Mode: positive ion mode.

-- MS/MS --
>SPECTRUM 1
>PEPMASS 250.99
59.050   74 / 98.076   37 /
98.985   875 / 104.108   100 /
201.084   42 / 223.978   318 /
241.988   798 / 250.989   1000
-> Likely inorganic or metal-containing ion. Confidence 0.80. Retention time: 1954 s.

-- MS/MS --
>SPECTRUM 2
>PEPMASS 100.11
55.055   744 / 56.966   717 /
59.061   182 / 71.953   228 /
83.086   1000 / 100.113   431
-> No confident match or formula. Retention time: 1946 s.

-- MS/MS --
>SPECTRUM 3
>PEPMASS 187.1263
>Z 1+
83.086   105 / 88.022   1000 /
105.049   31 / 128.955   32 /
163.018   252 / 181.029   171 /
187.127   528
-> Low-mass fragments fit 83.086 C6H11+. Retention time: 1977 s.

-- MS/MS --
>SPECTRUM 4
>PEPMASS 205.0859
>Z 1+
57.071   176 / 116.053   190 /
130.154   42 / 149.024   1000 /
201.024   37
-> Low-mass fragments fit 57.071 C4H9+. Retention time: 1974 s.

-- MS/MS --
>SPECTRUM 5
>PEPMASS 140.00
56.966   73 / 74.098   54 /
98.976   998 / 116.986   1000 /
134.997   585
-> Likely inorganic or metal-containing ion. Confidence 0.80. Retention time: 1958 s.

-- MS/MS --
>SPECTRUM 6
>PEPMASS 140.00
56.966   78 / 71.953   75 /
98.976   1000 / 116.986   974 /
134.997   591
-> Likely inorganic or metal-containing ion. Confidence 0.80. Retention time: 1948 s.

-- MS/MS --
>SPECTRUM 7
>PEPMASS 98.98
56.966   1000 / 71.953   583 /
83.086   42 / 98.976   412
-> Likely inorganic or metal-containing ion. Confidence 0.80. Retention time: 1971 s.

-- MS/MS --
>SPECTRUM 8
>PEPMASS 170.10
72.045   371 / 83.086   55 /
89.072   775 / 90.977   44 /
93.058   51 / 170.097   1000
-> Low-mass fragments fit 83.086 C6H11+. Retention time: 1968 s.

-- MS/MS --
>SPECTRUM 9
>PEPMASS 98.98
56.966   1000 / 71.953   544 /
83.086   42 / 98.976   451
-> Likely inorganic or metal-containing ion. Confidence 0.80. Retention time: 1950 s.

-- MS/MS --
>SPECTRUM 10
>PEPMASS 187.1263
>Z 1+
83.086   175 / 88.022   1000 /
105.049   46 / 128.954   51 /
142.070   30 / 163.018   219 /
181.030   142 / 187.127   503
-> Low-mass fragments fit 83.086 C6H11+. Retention time: 1955 s.

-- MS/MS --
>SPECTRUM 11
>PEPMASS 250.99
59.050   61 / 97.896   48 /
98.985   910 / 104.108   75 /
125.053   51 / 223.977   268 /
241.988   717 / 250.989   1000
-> Likely inorganic or metal-containing ion. Confidence 0.80. Retention time: 1975 s.

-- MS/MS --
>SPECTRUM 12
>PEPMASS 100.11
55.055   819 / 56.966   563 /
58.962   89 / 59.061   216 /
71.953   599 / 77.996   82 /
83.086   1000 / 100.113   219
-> Unknown. Retention time: 1973 s.

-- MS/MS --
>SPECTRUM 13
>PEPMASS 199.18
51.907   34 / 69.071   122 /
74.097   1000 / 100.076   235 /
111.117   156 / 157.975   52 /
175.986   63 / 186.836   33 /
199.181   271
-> Low-mass fragments fit 111.117 C8H15+, 100.076 C5H10NO+, 74.097 C4H12N+, 69.071 C5H9+. Retention time: 1973 s.

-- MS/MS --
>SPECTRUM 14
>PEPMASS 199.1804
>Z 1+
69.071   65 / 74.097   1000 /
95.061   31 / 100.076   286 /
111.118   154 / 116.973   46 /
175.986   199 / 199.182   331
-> Low-mass fragments fit 111.118 C8H15+, 100.076 C5H10NO+, 74.097 C4H12N+, 69.071 C5H9+. Retention time: 1951 s.

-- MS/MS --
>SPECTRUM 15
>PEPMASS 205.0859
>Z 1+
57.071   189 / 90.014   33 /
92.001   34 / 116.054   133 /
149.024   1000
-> Low-mass fragments fit 57.071 C4H9+. Retention time: 1964 s.

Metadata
Sample origin: Mesorhizobium_sp
Mass spectrometer: Q Exactive
Preparation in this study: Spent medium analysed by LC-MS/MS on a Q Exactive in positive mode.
Sample metadata: strain: URHA0056; material: spent medium; treatment: bacterial isolate incubation in plant exudates; method: Q Exactive, positive mode, LC-MS/MS
Title: Avena isolates exudates uptake
Keywords: Avena, isolates, exudates, uptake
